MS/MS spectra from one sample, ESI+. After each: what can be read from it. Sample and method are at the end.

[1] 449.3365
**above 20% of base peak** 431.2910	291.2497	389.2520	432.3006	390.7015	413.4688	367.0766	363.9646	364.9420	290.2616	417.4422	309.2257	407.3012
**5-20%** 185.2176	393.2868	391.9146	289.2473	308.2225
Tentative composition C26H45N2O4+. This scan alone may not settle the call. Much of the strong signal is not assigned to this ion. Elutes at 832 s.

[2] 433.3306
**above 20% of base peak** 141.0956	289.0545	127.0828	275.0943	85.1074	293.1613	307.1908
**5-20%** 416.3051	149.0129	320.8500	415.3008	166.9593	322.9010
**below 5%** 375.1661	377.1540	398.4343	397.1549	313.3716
Tentative composition C27H45O4+. This scan alone may not settle the call. Much of the strong signal is not assigned to this ion. Elutes at 842 s.

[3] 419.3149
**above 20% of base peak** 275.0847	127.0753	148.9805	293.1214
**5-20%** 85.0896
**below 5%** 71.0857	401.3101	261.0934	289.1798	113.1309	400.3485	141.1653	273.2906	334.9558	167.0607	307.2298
Tentative composition C26H43O4+. Much of the strong signal is not assigned to this ion. Elutes at 846 s.

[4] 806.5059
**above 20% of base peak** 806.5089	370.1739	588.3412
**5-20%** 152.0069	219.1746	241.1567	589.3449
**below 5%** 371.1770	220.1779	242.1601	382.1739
[M+Na]+ of C48H69N3O6; a weak lead is CC(C)Cc1cc(Cn2c(=O)n(Cc3cc(CC(C)C)c(O)c(C(C)(C)C)c3)c(=O)n(Cc3cc(CC(C)C)c(O)c(C(C)(C)C)c3)c2=O)cc(C(C)(C)C)c1O or something close to it. Class: Benzene and substituted derivatives. (p = 0.50). Elutes at 852 s.
Ranked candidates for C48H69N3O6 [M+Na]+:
- 30% Irganox 3114, CC(C)(C)c1cc(Cn2c(=O)n(Cc3cc(C(C)(C)C)c(O)c(C(C)(C)C)c3)c(=O)n(Cc3cc(C(C)(C)C)c(O)c(C(C)(C)C)c3)c2=O)cc(C(C)(C)C)c1O
- 3% CC(C)Cc1cc(Cn2c(=O)n(Cc3cc(CC(C)C)c(O)c(C(C)(C)C)c3)c(=O)n(Cc3cc(CC(C)C)c(O)c(C(C)(C)C)c3)c2=O)cc(C(C)(C)C)c1O
- 67% something else

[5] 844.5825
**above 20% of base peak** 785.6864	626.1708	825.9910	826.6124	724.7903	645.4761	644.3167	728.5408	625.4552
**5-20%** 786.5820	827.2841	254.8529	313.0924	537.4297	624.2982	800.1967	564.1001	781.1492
Tentative composition C49H83NO8P+. Much of the strong signal is not assigned to this ion. Elutes at 854 s.

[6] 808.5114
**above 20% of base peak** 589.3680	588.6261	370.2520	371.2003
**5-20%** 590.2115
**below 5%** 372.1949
Tentative composition C48H69N3NaO6+. What was isolated is the M+2 isotope of that ion. (p = 0.61). Elutes at 855 s.

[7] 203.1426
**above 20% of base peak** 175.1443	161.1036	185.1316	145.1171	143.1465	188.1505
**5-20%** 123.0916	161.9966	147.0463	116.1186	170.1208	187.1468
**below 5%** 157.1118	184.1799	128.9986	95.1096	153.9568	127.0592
Mass differences fit H2O to 185.1316. No confident formula. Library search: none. Elutes at 856 s.

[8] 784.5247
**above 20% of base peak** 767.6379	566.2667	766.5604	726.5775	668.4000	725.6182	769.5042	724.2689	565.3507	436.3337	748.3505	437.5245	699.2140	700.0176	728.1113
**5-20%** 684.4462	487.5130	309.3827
Tentative composition C48H70N3O6+. This ion alone may not settle the call. Much of the strong signal is not assigned to this ion. Elutes at 856 s.

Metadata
Sample origin: Homo sapiens
Method: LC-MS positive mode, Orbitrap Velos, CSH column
Material: plasma
Extract: modified Folch chloroform/methanol
Project: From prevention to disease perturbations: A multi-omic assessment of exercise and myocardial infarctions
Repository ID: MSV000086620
